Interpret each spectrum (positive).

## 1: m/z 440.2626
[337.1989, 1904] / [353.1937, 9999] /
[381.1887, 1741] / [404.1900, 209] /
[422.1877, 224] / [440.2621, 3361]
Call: Neutral losses: C3H9N to 381.1887. Candidate ion formulas, none certain: C21H39NNaO7+ (87% of fragment height). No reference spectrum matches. It comes off at 3.9 min.

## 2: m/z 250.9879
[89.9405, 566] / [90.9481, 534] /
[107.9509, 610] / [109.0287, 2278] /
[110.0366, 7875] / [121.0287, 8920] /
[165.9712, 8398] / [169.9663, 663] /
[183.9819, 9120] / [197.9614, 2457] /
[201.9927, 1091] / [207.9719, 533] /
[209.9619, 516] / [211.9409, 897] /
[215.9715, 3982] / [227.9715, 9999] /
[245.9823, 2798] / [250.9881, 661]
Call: Likely inorganic or metal-containing ion. It comes off at 2.8 min.

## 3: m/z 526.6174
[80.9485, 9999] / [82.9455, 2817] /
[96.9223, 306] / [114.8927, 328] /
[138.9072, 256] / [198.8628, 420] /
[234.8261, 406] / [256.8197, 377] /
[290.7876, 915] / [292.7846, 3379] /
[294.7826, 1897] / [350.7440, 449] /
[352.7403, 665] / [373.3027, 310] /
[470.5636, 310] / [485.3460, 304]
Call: Likely inorganic or metal-containing ion. It comes off at 0.6 min.

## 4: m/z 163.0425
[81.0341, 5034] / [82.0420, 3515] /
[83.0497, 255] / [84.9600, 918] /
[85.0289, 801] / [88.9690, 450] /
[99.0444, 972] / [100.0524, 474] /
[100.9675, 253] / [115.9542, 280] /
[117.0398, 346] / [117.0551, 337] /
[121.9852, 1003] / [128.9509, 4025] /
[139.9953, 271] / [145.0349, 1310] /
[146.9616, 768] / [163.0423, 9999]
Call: Tentative composition C6H11O3S+. Another ion of the same compound would help confirm this. It comes off at 0.8 min.
Assigned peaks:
  81.0341 C5H5O+ (CH6O2S lost)
  83.0497 C5H7O+ (CH4O2S lost)
  85.0289 C4H5O2+ (C2H6OS lost)
  88.9690 C2HO2S+ (C4H10O lost)
  99.0444 C5H7O2+ (CH4OS lost)
  117.0551 C5H9O3+ (CH2S lost)
  163.0423 precursor

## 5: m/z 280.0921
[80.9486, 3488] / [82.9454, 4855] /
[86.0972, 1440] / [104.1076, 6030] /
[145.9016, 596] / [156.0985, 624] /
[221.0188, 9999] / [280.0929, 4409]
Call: Likely Glycero-3-phosphocholine, C[N+](C)(C)CCOP(=O)([O-])OCC(O)CO (C8H20NO6P, [M+Na]+). It comes off at 0.6 min.
Structure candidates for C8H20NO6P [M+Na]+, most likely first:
  Glycero-3-phosphocholine, C[N+](C)(C)CCOP(=O)([O-])OCC(O)CO, p=83%
  beta-glycerylphosphocholine, C[N+](C)(C)CCOP(=O)([O-])OC(CO)CO, p=3%
  other, p=14%
Assigned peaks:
  86.0972 C5H12N+ (C3H8NaO6P lost)
  104.1076 C5H14NO+ choline
  221.0188 C5H11NaO6P+ (piece *CCOP(=O)([O-])OCC(O)CO)
  280.0929 precursor

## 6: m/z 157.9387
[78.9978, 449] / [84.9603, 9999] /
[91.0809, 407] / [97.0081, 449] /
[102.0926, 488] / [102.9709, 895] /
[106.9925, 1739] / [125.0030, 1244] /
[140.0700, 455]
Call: Likely inorganic or metal-containing ion. It comes off at 0.8 min.

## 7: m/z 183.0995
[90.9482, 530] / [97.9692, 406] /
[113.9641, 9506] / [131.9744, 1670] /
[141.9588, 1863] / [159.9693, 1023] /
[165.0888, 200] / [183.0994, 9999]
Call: Likely inorganic or metal-containing ion. It comes off at 2.2 min.

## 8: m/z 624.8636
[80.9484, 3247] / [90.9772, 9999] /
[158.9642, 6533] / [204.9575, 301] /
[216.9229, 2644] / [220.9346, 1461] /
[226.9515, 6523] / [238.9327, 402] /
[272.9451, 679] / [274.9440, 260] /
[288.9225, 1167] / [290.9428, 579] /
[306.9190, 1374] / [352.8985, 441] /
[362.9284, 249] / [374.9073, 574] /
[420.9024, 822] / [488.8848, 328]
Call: Likely inorganic or metal-containing ion. It comes off at 0.6 min.

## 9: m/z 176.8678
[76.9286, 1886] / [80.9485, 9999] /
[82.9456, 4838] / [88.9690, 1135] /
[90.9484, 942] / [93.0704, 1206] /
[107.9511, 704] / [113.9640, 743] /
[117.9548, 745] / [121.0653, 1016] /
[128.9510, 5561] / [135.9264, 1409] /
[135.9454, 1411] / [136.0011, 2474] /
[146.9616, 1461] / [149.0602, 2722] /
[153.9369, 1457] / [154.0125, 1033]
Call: Likely inorganic or metal-containing ion. It comes off at 0.8 min.

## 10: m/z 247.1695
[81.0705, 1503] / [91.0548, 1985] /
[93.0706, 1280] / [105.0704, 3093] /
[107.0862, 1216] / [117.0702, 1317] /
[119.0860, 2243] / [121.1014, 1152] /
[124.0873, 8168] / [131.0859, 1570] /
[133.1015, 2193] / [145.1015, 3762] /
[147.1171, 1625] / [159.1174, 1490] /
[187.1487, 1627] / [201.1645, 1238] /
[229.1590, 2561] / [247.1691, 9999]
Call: The ion is C16H23O2+. It comes off at 3.8 min.
Assigned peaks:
  81.0705 C6H9+ (C10H14O2 lost)
  91.0548 C7H7+ (C9H16O2 lost)
  93.0706 C7H9+ (C9H14O2 lost)
  105.0704 C8H9+ (C8H14O2 lost)
  107.0862 C8H11+ (C8H12O2 lost)
  117.0702 C9H9+ (C7H14O2 lost)
  119.0860 C9H11+ (C7H12O2 lost)
  121.1014 C9H13+ (C7H10O2 lost)
  131.0859 C10H11+ (C6H12O2 lost)
  133.1015 C10H13+ (C6H10O2 lost)
  145.1015 C11H13+ (C5H10O2 lost)
  147.1171 C11H15+ (C5H8O2 lost)
  159.1174 C12H15+ (C4H8O2 lost)
  187.1487 C14H19+ (C2H4O2 lost)
  201.1645 C15H21+ (CH2O2 lost)
  229.1590 C16H21O+ (H2O lost)
  247.1691 precursor

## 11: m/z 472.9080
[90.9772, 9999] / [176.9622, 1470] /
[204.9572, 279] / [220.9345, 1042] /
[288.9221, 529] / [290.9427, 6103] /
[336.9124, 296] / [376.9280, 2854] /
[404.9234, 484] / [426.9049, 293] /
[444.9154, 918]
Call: Likely inorganic or metal-containing ion. It comes off at 0.6 min.

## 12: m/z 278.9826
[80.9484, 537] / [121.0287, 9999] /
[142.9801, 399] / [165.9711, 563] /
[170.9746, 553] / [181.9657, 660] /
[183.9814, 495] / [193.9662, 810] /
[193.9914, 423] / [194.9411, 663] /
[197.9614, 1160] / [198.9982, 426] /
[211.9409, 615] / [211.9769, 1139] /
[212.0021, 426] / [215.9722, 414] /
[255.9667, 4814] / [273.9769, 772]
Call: Likely inorganic or metal-containing ion. It comes off at 2.8 min.

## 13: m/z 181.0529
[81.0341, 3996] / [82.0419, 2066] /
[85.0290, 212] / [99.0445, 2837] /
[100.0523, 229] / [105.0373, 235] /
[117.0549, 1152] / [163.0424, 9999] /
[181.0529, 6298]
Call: Tentative composition C6H13O4S+. The call may need more than this one scan. It comes off at 0.8 min.
Structure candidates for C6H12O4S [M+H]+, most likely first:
  C[S+]([O-])CCC(O)CC(=O)O (in silico), p=16%
  other, p=84%
Assigned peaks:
  81.0341 C5H5O+ (CH8O3S lost)
  99.0445 C5H7O2+ (CH6O2S lost)
  117.0549 C5H9O3+ (CH4OS lost)
  163.0424 C6H11O3S+ (H2O lost)
  181.0529 precursor

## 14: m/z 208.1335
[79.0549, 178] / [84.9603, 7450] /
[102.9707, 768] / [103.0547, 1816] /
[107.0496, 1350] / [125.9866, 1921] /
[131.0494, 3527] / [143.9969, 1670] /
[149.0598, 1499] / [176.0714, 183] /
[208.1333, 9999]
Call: The ion is C12H18NO2+. It comes off at 1.6 min.

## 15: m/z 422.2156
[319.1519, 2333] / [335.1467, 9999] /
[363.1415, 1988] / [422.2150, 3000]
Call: Candidate ion formulas, none certain: C20H33NNaO7+ (82% of fragment height); C26H32NO2S+ (78% of fragment height). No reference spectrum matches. It comes off at 3.4 min.

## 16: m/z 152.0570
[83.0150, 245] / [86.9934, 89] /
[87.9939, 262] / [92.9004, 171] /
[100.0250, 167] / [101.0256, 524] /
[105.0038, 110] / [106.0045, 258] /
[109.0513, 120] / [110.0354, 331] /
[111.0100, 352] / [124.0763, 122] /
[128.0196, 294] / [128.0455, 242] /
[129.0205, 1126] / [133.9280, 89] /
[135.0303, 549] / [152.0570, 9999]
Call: The ion is C5H6N5O+. It comes off at 0.9 min.

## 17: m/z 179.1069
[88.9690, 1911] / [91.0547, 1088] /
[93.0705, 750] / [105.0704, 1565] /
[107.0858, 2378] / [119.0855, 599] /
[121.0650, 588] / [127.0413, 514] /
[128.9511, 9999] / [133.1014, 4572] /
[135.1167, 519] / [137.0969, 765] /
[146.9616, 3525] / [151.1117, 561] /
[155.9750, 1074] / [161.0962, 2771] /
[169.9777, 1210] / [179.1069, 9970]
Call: The ion is C11H15O2+. It comes off at 3.6 min.

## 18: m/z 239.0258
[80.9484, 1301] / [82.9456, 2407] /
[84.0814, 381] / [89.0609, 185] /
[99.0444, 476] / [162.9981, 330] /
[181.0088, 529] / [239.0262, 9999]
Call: Formula: undetermined. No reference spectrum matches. It comes off at 0.7 min.

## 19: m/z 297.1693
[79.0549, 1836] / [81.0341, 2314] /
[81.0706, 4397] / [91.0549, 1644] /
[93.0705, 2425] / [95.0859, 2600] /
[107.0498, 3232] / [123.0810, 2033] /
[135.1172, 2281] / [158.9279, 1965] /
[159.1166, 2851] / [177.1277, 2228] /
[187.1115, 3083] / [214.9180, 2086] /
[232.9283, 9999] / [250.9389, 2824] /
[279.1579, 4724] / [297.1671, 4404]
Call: Tentative composition C16H25O5+. It comes off at 4.0 min.
Assigned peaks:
  79.0549 C6H7+
  81.0341 C5H5O+
  81.0706 C6H9+
  91.0549 C7H7+
  93.0705 C7H9+
  95.0859 C7H11+
  107.0498 C7H7O+ (C9H18O4 lost)
  123.0810 C8H11O+ (C8H14O4 lost)
  135.1172 C10H15+ (C6H10O5 lost)
  159.1166 C12H15+ (C4H10O5 lost)
  177.1277 C12H17O+ (C4H8O4 lost)
  187.1115 C13H15O+ (C3H10O4 lost)
  297.1671 precursor

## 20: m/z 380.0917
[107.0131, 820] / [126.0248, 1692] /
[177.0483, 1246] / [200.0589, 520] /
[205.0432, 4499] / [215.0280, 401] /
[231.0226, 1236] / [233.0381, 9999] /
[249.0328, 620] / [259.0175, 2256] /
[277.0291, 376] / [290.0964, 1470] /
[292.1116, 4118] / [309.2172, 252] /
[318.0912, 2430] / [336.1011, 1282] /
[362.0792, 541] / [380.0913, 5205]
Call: Tentative composition C16H18N3O6S+. It comes off at 2.9 min.
Structure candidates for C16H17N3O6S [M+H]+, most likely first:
  O=C(O)CCC(NC(=O)CN1CC(=O)N(c2ccccc2)C1=S)C(=O)O (in silico), p=16%
  other, p=84%
Assigned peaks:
  126.0248 C5H6N2S+•
  177.0483 C9H9N2S+
  205.0432 C10H9N2OS+ (C6H9NO5 lost)
  215.0280 C11H7N2OS+ (C5H11NO5 lost)
  231.0226 C11H7N2O2S+ (C5H11NO4 lost)
  233.0381 C11H9N2O2S+ (C5H9NO4 lost)
  249.0328 C11H9N2O3S+ (C5H9NO3 lost)
  259.0175 C12H7N2O3S+ (C4H11NO3 lost)
  290.0964 C14H16N3O2S+ (C2H2O4 lost)
  292.1116 C14H18N3O2S+ (C2O4 lost)
  318.0912 C15H16N3O3S+ (CH2O3 lost)
  336.1011 C15H18N3O4S+ (CO2 lost)
  380.0913 precursor

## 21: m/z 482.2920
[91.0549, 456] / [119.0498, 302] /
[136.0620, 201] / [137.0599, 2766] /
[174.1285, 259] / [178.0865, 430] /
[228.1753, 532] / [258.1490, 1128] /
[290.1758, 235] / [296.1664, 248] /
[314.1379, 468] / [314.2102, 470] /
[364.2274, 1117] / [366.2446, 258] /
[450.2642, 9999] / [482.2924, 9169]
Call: Candidate ion formulas, none certain: C29H40NO5+ (87% of fragment height). Under C29H40NO5+: fragment formulas: 450.2642 C28H36NO4+, 364.2274 C24H30NO2+, 258.1490 C16H20NO2+, 228.1753 C16H22N+, 178.0865 C10H12NO2+, 137.0599 C8H9O2+, 91.0549 C7H7+. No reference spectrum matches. It comes off at 3.9 min.

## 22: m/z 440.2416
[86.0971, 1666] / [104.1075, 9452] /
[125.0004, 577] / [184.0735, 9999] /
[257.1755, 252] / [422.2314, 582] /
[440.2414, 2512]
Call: Tentatively the lipid PC 11:0 (C19H38NO8P, [M+H]+). It comes off at 3.7 min.
Assigned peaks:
  86.0971 C5H12N+
  104.1075 C5H14NO+
  125.0004 C2H6O4P+
  184.0735 C5H15NO4P+
  422.2314 C19H37NO7P+ (H2O lost)
  440.2414 precursor

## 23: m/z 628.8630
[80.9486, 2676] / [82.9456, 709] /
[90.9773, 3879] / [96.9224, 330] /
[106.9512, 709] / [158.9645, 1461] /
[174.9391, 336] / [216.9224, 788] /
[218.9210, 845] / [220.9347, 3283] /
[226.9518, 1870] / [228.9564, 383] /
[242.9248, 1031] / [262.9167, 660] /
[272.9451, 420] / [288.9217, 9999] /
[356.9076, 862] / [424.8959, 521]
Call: Likely inorganic or metal-containing ion. It comes off at 0.6 min.

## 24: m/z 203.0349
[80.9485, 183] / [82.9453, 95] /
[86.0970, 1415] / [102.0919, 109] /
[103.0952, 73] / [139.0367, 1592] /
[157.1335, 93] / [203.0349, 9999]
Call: Formula: undetermined. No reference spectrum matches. It comes off at 0.8 min.

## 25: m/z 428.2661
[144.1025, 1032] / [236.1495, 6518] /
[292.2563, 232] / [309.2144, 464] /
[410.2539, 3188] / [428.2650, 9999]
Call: Tentative composition C22H38NO7+. It comes off at 3.8 min.
Assigned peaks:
  144.1025 C7H14NO2+
  236.1495 C10H22NO5+ (C12H16O2 lost)
  410.2539 C22H36NO6+ (H2O lost)
  428.2650 precursor

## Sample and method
Organism: Stachytarpheta cayennensis
Instrument: Q Exactive
Run details: extract: methanol-water (4:1); material: plant; method: C18 reverse phase, positive mode, Q Exactive; latitude and longitude as deposited: 21.64 N, 158.07 W
Data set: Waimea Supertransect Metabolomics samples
